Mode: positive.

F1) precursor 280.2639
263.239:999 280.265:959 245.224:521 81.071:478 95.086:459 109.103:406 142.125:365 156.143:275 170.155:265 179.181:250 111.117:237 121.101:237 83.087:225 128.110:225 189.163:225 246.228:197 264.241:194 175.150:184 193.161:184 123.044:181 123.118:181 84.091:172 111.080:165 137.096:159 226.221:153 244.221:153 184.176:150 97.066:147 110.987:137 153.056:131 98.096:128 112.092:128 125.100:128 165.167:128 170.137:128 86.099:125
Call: Tentatively the lipid FA 18:2 amide (C18H33NO, [M+H]+). RT = 575 s

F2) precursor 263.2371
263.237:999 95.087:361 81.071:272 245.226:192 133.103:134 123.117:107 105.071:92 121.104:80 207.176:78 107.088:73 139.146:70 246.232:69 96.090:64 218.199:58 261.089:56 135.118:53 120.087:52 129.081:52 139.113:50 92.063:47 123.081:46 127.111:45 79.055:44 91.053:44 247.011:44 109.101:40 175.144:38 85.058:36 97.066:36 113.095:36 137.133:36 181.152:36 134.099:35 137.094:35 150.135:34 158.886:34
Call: Ion formula C18H31O+; adduct and structure open. RT = 576 s

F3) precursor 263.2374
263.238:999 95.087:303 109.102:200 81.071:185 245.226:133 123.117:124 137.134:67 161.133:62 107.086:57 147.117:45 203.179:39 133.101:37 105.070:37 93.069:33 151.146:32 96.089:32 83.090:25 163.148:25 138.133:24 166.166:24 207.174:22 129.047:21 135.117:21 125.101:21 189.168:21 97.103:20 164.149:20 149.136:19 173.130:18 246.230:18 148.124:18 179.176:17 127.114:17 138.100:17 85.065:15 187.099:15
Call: Ion formula C18H31O+; adduct and structure open. A better scan would help confirm this. RT = 577 s.
Annotated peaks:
- 85.065 = C5H9O+
- 95.087 = C7H11+
- 97.103 = C7H13+
- 105.070 = C8H9+
- 107.086 = C8H11+
- 109.102 = C8H13+
- 123.117 = C9H15+
- 133.101 = C10H13+
- 135.117 = C10H15+
- 137.134 = C10H17+
- 161.133 = C12H17+
- 163.148 = C12H19+
- 263.238 = precursor

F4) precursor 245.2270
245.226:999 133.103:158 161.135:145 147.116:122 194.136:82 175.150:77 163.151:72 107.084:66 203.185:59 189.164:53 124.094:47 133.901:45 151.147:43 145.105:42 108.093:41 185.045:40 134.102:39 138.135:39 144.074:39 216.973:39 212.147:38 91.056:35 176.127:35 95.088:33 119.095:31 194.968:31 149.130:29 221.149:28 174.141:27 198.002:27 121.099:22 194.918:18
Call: Ion formula probably C18H29+. Possibly formed in the source. RT = 577 s

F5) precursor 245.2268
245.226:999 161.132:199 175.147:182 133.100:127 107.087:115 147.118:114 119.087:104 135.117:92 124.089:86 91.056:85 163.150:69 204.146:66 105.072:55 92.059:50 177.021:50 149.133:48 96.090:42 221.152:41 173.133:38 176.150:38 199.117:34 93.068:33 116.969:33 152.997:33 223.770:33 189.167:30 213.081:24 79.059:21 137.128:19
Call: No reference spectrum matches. No formula scored well. Low-mass fragments fit 173.133 C13H17+, 163.150 C12H19+, 149.133 C11H17+, 147.118 C11H15+, 135.117 C10H15+, 119.087 C9H11+, 107.087 C8H11+. RT = 578 s

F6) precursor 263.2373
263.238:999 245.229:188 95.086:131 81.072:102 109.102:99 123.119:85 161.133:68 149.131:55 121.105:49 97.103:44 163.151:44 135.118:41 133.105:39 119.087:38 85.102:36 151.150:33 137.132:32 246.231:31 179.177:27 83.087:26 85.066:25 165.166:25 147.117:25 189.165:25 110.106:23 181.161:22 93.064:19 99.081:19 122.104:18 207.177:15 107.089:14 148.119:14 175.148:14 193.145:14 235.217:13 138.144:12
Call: Ion formula C18H31O+; adduct and structure open. A better scan would help confirm this. RT = 579 s.
Annotated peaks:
- 83.087 = C6H11+
- 85.066 = C5H9O+
- 85.102 = C6H13+
- 95.086 = C7H11+
- 99.081 = C6H11O+
- 109.102 = C8H13+
- 119.087 = C9H11+
- 135.118 = C10H15+
- 147.117 = C11H15+
- 151.150 = C11H19+
- 161.133 = C12H17+
- 175.148 = C13H19+
- 189.165 = C14H21+
- 245.229 = C18H29+
- 263.238 = precursor

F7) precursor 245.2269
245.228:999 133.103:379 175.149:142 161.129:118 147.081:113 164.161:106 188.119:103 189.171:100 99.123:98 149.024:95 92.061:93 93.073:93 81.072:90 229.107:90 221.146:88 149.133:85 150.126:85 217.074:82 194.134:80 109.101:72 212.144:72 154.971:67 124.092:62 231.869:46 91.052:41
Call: Ion formula probably C18H29+. Another ion of the same compound would help confirm this. RT = 579 s

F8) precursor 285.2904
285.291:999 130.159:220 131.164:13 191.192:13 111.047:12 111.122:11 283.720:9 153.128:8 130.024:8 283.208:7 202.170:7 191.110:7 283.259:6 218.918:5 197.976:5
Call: Ion formula probably C17H37N2O+. RT = 580 s.
Annotated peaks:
- 130.159 = C8H20N+
- 285.291 = precursor

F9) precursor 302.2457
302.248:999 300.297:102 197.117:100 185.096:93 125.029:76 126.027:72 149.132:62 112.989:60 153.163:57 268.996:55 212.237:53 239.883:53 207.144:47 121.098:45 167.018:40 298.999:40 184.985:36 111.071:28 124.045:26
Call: Ion formula probably C18H33NNaO+. Another ion of the same compound would help confirm this. RT = 580 s

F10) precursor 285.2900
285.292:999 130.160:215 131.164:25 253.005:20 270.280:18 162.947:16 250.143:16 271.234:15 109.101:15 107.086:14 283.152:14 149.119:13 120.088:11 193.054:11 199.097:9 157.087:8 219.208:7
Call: Likely formula C17H36N2O ([M+H]+, ion C17H37N2O+). RT = 581 s.
Annotated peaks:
- 107.086 = C8H11+
- 109.101 = C8H13+
- 130.160 = C8H20N+
- 285.292 = precursor

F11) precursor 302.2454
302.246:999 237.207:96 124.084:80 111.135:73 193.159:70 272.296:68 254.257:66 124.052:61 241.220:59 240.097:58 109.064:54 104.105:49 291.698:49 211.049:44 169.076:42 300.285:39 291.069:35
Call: Ion formula probably C18H33NNaO+. Another ion of the same compound would help confirm this. RT = 581 s

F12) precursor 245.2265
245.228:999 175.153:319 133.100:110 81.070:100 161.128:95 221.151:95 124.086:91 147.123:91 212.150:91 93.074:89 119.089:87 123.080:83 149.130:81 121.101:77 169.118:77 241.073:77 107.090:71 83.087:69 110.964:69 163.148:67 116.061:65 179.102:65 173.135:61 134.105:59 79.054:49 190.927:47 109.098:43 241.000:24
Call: Ion formula C18H29+; adduct and structure open. Another ion of the same compound would help confirm this. RT = 583 s

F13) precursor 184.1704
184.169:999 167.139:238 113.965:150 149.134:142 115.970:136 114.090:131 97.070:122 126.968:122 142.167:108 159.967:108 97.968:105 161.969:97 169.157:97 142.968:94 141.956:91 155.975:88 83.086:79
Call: Ion formula probably C11H22NO+. A better scan would help confirm this. RT = 584 s

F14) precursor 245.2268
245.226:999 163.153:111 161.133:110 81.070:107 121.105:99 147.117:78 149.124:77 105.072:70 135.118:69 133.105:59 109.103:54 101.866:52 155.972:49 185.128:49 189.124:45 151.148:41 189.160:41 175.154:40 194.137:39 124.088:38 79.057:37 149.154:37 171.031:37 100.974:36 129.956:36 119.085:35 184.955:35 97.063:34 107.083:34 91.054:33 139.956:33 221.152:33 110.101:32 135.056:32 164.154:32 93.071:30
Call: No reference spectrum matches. No formula scored well. Low-mass fragments fit 161.133 C12H17+, 151.148 C11H19+, 147.117 C11H15+, 135.118 C10H15+, 91.054 C7H7+, 81.070 C6H9+. Often a marker: 91.054 (benzyl or tropylium); isomers are possible. RT = 584 s

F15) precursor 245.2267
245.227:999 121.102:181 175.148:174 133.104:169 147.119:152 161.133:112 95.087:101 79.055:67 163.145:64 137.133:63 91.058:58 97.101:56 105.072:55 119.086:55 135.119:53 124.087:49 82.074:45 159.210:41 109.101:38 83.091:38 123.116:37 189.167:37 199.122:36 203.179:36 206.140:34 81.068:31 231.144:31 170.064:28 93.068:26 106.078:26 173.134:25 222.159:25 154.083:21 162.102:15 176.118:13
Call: Ion formula C18H29+; adduct and structure open. Possibly formed in the source. RT = 585 s

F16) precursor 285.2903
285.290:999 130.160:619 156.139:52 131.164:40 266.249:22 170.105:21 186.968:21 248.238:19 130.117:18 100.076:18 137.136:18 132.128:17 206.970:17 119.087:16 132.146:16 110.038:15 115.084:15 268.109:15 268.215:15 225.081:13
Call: Likely formula C17H36N2O ([M+H]+, ion C17H37N2O+). A better scan would help confirm this. RT = 586 s.
Annotated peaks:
- 130.160 = C8H20N+
- 156.139 = C9H18NO+
- 285.290 = precursor

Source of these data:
Organism: Mus musculus
Instrument: maXis 4G
Preparation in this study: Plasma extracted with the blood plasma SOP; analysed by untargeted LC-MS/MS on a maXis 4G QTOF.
Group: specific-pathogen-free mouse
Dataset: Nobel twin study blood plasma
Keywords: blood, serum, twins, NAFLD, Cirrhosis
